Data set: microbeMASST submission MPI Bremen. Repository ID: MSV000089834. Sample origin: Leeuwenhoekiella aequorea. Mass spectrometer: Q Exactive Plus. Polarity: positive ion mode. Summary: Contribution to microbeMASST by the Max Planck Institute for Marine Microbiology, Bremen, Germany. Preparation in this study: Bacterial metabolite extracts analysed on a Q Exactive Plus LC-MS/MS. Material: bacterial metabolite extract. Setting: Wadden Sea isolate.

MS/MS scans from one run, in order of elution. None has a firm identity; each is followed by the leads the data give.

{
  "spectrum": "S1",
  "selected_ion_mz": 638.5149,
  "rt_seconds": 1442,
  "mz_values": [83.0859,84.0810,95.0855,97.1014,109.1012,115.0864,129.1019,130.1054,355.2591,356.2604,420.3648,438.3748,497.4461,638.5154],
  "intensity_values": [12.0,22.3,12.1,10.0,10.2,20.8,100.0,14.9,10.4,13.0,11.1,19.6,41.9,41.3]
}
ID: Tentative composition C37H69N2O6+. What was isolated is the M+1 isotope of that ion.

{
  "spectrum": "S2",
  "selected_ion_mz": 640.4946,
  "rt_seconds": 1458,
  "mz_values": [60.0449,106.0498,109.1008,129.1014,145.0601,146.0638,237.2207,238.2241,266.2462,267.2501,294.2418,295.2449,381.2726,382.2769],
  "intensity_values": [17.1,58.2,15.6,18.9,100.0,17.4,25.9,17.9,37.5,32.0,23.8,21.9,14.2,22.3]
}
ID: Tentatively CCCCCCCCCC=CCCCCCCCCCC(=O)OC(CCC)CCCCCC(=O)NCC(=O)NC(CO)C(=O)O or a related isomer (C36H66N2O7, [M+H]+). What was isolated is the M+1 isotope of that ion.

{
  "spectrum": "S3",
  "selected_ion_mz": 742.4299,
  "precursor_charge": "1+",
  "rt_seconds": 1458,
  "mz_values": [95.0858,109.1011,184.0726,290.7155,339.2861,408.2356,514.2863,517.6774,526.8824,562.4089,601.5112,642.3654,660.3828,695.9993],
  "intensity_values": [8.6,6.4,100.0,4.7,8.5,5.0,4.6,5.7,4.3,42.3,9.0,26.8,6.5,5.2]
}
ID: Small ions: 109.1011 C8H13+, 95.0858 C7H11+. No confident formula. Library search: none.

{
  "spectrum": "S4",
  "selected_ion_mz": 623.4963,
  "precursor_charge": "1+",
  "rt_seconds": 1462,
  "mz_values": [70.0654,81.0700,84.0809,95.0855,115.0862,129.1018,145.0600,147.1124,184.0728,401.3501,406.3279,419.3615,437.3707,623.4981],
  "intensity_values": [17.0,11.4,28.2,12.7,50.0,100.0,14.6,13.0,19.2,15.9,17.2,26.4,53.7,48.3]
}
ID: Tentative composition C36H67N2O6+.
Annotated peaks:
70.0654 = C4H8N+
81.0700 = C6H9+
84.0809 = C5H10N+
95.0855 = C7H11+
115.0862 = C5H11N2O+
129.1018 = C6H13N2O+
145.0600 = C5H9N2O3+
147.1124 = C6H15N2O2+
184.0728 = C9H12O4+•
419.3615 = C26H47N2O2+
623.4981 = precursor

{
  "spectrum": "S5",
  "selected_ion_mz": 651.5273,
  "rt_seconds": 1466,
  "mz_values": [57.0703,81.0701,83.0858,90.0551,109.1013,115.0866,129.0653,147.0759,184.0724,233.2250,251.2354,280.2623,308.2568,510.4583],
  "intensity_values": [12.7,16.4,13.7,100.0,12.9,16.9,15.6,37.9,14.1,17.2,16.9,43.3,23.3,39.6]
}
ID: Small ions: 147.0759 C5H11N2O3+, 129.0653 C5H9N2O2+, 115.0866 C5H11N2O+, 109.1013 C8H13+, 90.0551 C3H8NO2+, 83.0858 C6H11+, 81.0701 C6H9+, 57.0703 C4H9+. No confident formula. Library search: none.

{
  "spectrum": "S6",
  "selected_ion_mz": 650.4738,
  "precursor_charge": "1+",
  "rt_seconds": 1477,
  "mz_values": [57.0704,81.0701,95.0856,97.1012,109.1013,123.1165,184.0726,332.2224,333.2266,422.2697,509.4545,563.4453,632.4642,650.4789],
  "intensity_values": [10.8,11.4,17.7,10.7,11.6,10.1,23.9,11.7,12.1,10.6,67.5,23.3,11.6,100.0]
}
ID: Neutral losses: H2O to 632.4642. Candidate ion formulas, none certain: C34H69NO8P+ (score 0.72, explains 95%). The first would be C34H68NO8P as [M+H]+. Assuming C34H69NO8P+: main product ions: 632.4642 C34H67NO7P+, 509.4545 C32H61O4+, 332.2224 C20H30NO3+, 184.0726 C5H15NO4P+, 123.1165 C9H15+, 109.1013 C8H13+, 97.1012 C7H13+, 95.0856 C7H11+, 81.0701 C6H9+, 57.0704 C4H9+. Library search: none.

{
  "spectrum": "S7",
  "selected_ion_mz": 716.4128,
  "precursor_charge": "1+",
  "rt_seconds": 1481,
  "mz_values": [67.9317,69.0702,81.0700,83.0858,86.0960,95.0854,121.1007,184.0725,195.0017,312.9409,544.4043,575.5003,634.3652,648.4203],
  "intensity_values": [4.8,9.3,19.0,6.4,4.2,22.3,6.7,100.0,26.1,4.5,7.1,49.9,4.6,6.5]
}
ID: Small ions: 121.1007 C9H13+, 95.0854 C7H11+, 83.0858 C6H11+, 81.0700 C6H9+, 69.0702 C5H9+. No confident formula. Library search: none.

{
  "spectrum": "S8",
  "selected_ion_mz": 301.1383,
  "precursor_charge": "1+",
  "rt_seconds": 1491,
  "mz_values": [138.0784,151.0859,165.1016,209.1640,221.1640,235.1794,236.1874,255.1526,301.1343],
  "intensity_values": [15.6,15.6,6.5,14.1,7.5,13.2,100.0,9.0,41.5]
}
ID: Small ions: 165.1016 C9H13N2O+. Candidate ion formulas, none certain: C14H25N2OS2+ (score 0.33, explains 94%). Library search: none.
